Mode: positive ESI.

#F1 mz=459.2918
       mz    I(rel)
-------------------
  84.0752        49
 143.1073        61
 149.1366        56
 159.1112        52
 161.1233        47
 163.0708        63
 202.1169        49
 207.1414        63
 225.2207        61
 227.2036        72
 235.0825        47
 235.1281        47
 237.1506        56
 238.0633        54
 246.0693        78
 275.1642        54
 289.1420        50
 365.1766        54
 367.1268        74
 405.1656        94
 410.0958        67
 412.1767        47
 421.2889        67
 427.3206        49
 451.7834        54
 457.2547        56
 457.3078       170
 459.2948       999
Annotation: Low-mass fragments fit 143.1073 C8H15O2+. Observed at 4.3 min.

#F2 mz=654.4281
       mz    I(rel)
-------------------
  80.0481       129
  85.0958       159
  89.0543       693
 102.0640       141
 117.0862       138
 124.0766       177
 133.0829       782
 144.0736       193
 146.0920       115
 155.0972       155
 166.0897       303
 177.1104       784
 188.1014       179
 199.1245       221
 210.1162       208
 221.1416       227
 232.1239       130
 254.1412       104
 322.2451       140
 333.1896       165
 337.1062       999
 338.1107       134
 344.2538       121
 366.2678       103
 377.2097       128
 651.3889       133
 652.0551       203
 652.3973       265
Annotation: Low-mass fragments fit 124.0766 C7H10NO+, 102.0640 C3H8N3O+. Observed at 5.3 min.

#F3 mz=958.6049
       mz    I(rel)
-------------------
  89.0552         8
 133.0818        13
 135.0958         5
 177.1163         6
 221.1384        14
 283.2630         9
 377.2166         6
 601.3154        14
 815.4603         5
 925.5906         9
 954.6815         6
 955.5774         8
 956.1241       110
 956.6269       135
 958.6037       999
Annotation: Ion formula probably C44H96NO16S2+. This ion alone may not settle the call. Observed at 5.3 min.

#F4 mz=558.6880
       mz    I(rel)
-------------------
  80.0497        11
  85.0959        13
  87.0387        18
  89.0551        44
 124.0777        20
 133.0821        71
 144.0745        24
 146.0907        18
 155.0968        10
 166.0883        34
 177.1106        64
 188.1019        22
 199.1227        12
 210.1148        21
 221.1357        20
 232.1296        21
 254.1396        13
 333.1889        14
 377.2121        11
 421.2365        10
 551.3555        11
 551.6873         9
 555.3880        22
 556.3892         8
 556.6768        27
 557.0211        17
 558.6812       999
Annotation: Low-mass fragments fit 144.0745 C5H10N3O2+, 80.0497 C5H6N+. Observed at 5.4 min.

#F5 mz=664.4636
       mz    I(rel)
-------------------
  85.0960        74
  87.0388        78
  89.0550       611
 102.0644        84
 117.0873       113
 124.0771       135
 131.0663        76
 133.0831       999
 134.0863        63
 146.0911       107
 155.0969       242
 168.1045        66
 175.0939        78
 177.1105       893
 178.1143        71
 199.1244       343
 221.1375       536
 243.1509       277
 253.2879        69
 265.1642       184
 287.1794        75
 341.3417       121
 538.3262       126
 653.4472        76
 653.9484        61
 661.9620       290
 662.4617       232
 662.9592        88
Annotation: Ion formula probably C34H66NO11+. This spectrum alone may not be enough to confirm it. Observed at 5.8 min.

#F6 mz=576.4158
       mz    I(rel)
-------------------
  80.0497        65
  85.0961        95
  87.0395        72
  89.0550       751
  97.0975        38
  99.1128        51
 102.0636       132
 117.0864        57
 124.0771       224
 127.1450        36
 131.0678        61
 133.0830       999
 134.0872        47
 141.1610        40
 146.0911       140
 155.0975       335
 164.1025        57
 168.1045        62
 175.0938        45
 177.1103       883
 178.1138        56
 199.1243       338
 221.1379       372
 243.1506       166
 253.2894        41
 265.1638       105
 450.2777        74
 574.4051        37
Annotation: Ion formula probably C30H58NO9+. This spectrum alone may not be enough to confirm it. Observed at 5.9 min.

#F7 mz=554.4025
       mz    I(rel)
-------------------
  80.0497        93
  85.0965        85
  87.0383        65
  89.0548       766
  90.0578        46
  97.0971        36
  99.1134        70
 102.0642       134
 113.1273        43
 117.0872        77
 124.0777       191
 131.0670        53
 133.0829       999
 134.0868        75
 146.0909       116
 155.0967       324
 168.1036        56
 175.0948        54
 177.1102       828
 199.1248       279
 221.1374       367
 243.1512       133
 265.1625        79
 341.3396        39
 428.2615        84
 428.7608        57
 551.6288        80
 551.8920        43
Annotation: Low-mass fragments fit 102.0642 C3H8N3O+, 80.0497 C5H6N+. Observed at 5.9 min.

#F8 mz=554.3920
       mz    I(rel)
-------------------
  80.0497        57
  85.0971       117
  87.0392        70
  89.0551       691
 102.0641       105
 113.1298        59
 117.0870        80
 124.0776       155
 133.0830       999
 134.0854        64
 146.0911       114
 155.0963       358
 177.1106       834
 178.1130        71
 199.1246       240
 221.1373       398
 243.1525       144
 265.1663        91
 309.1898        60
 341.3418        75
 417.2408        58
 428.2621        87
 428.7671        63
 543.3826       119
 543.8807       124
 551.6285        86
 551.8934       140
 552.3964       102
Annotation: Low-mass fragments fit 102.0641 C3H8N3O+, 80.0497 C5H6N+. Observed at 5.9 min.

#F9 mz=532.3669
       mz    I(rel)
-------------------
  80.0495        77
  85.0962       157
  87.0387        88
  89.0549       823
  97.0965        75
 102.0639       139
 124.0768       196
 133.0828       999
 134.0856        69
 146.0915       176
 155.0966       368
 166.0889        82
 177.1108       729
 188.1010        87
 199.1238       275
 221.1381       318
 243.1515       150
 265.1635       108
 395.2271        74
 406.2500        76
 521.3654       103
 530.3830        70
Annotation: Low-mass fragments fit 124.0768 C7H10NO+, 80.0495 C5H6N+. Observed at 5.9 min.

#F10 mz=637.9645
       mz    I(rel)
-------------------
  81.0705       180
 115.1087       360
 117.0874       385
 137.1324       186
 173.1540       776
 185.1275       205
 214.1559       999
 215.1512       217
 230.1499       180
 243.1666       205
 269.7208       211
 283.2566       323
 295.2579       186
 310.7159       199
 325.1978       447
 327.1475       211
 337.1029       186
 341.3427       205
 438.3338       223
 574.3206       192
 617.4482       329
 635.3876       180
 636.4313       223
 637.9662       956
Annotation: Low-mass fragments fit 137.1324 C10H17+, 81.0705 C6H9+. Observed at 6.5 min.

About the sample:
Source: Homo sapiens
Acquired on: maXis
Study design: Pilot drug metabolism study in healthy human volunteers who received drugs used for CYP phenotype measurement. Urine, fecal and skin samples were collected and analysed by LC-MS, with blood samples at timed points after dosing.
Sample: material: skin; clinical group: healthy
Project: DrugMetabolism
